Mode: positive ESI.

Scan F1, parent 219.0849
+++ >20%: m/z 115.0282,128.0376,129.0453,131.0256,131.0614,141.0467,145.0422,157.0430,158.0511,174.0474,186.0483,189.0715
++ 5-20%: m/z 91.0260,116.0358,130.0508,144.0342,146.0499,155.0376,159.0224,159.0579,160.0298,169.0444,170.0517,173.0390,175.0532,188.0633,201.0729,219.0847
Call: Precursor loses H2O to 201.0729. Formula: undetermined. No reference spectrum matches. Observed at 4.1 min.

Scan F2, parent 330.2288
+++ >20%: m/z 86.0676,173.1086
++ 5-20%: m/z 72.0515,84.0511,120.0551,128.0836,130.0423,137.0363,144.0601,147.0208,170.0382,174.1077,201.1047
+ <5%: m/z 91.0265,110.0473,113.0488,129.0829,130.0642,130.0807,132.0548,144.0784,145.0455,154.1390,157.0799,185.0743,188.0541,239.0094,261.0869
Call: Best ion formula, uncertain: C17H32NO5+. This scan alone may not settle the call. Much of the strong signal is not assigned to this ion. Observed at 2.7 min.

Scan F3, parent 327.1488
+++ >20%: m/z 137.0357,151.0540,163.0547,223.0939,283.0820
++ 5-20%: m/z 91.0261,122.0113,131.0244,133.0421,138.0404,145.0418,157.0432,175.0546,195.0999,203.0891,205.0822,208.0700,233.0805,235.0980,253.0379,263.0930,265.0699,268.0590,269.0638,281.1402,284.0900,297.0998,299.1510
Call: Candidate ion formulas, none certain: C15H24N2O4P+ 0.14. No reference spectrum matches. Observed at 4.1 min.

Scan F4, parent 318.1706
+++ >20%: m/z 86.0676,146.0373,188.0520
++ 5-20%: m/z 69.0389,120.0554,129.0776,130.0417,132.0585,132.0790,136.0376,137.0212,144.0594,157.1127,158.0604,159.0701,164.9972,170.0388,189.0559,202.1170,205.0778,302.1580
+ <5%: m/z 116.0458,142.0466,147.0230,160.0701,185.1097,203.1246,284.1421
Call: Best ion formula, uncertain: C18H24NO4+. This scan alone may not settle the call. Much of the strong signal is not assigned to this ion. Observed at 2.8 min.

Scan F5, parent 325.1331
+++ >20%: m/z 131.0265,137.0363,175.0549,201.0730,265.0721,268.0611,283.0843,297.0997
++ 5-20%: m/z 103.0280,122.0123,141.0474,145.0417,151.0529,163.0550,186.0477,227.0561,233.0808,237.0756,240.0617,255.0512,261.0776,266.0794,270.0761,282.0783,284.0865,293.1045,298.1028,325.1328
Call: Precursor loses C3H6 to 283.0843. Small ions: 163.0550 C13H7+. Formula: undetermined. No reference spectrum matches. Observed at 4.0 min.

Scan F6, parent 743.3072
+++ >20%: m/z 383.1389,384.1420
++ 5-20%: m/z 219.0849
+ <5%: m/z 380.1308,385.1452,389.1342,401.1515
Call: Candidate ion formulas, none certain: C40H48NaO12+ 0.16. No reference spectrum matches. Observed at 3.0 min.

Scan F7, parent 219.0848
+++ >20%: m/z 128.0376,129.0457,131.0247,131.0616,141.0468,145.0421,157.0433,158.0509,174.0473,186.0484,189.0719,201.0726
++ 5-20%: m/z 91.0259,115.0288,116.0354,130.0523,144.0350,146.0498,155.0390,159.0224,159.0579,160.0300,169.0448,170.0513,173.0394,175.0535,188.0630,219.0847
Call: Precursor loses H2O to 201.0726. Formula: undetermined. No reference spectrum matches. Observed at 3.8 min.

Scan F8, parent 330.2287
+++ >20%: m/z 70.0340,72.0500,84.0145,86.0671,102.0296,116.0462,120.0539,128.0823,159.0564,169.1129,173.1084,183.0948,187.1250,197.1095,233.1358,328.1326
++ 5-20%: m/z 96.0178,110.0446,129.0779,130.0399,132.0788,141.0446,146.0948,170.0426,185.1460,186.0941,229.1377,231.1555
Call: Best ion formula, uncertain: C17H32NO5+. This scan alone may not settle the call. Much of the strong signal is not assigned to this ion. Observed at 2.5 min.

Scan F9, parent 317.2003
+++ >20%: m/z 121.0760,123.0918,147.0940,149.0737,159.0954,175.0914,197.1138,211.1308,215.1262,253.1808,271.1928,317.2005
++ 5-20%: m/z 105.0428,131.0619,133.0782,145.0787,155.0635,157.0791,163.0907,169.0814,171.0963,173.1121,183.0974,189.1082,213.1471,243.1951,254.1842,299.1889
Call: Precursor loses H2O to 299.1889. Small ions: 123.0918 C7H11N2+, 121.0760 C7H9N2+. Formula: undetermined. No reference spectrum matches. Observed at 4.1 min.

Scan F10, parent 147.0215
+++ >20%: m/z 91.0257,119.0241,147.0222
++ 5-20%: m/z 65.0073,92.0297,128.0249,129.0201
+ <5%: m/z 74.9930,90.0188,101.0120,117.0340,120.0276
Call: Best ion formula, uncertain: C10H4Na+. Possibly formed in the source. Much of the strong signal is not assigned to this ion. Observed at 3.1 min.

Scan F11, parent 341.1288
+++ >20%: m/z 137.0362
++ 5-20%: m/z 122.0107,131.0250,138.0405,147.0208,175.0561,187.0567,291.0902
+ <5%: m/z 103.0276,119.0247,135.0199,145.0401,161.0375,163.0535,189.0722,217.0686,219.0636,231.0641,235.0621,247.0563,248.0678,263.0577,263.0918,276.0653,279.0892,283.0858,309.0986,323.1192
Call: Reads as calcium adduct ion (CaC16H24NO3Na+). Estimated probability 0.51. Observed at 3.7 min.

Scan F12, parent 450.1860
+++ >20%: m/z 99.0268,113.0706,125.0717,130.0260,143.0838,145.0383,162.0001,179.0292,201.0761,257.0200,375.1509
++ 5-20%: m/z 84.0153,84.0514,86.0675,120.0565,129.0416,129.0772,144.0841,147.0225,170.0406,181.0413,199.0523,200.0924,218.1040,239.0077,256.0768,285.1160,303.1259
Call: Small ions: 125.0717 C6H9N2O+, 113.0706 C5H9N2O+. Formula: undetermined. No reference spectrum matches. Observed at 2.7 min.

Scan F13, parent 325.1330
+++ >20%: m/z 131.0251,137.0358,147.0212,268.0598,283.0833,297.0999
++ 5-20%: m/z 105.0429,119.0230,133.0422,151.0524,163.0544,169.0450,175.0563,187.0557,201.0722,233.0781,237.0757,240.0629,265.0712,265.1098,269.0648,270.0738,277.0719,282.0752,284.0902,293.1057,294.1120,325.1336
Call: Precursor loses C2H4 to 297.0999, CH4O to 293.1057. Formula: undetermined. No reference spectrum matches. Observed at 4.2 min.

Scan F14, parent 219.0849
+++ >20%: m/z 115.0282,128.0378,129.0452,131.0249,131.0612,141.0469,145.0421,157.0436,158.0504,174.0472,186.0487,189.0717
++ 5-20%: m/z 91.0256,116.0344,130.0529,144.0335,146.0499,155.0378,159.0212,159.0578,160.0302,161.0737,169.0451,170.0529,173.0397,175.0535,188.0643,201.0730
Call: Precursor loses H2O to 201.0730. Formula: undetermined. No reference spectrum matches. Observed at 4.2 min.

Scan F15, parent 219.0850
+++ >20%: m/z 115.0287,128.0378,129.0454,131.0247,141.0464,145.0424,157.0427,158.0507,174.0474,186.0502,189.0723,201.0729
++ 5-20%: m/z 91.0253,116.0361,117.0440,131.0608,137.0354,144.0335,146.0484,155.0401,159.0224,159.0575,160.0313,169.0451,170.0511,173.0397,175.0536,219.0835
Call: Precursor loses H2O to 201.0729. Small ions: 117.0440 C7H5N2+. Formula: undetermined. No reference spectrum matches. Observed at 3.9 min.

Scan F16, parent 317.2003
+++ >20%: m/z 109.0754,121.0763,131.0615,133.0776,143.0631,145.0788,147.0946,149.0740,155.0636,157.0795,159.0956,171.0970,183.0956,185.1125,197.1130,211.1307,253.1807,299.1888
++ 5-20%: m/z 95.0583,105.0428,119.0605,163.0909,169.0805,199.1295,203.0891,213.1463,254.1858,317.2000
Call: Precursor loses H2O to 299.1888. Small ions: 121.0763 C7H9N2+, 119.0605 C7H7N2+, 109.0754 C6H9N2+. Formula: undetermined. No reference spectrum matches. Observed at 4.0 min.

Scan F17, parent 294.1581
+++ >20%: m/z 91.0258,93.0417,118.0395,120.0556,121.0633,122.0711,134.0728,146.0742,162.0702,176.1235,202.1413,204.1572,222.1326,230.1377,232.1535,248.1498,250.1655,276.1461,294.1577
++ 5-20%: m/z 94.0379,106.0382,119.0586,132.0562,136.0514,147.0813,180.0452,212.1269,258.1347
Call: Precursor loses H2O to 276.1461. Small ions: 122.0711 C6H8N3+, 120.0556 C6H6N3+, 118.0395 C6H4N3+. Candidate ion formulas, none certain: C13H20N5O3+ 0.46. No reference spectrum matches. Observed at 3.1 min.

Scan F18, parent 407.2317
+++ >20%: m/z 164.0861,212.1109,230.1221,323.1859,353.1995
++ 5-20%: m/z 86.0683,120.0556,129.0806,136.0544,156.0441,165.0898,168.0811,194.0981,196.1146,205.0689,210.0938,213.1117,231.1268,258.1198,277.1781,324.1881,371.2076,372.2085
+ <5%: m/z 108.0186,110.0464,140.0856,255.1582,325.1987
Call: Precursor loses 3 H2O to 353.1995. Small ions: 120.0556 C6H6N3+. Formula: undetermined. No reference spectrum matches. Observed at 2.6 min.

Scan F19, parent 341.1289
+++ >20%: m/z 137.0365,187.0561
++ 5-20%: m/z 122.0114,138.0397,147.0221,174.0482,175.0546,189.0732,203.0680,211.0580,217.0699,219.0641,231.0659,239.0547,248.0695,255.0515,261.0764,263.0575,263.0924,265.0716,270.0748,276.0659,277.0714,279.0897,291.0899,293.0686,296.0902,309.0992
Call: Reads as calcium adduct ion (CaC16H24NO3Na+). Estimated probability 0.51. Observed at 3.6 min.

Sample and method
Species named by the depositors: Several mushrooms species
Acquired on: impact HD
Study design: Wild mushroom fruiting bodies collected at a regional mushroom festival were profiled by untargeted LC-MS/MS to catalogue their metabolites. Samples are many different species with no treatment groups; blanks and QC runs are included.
Material: mushroom fruiting body tissue
Extract: methanol
Setting: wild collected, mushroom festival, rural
Data set: Mount Pisgah Mushrooms 2019 Samples
Tags: Mushrooms, Mount Pisgah
Accession: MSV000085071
